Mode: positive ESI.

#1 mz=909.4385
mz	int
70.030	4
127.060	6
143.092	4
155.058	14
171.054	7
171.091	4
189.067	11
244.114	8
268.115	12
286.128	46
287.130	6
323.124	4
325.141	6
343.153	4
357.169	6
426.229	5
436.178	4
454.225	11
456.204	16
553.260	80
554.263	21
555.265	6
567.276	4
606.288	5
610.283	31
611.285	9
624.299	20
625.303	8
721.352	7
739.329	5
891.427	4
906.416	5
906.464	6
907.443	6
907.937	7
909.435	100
Fragments with one fitting formula: 171.091 C11H11N2+, 143.092 C5H11N4O+. tR 2.4 min.

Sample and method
Study organism: Skin microbe isolates
Mass spectrometer: impact HD
Preparation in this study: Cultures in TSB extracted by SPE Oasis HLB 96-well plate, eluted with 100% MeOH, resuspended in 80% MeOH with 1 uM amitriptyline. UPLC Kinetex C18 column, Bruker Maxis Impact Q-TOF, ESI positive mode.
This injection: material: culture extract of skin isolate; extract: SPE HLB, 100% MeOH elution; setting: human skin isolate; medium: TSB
Data set: Human Skin Microbiome Isolates
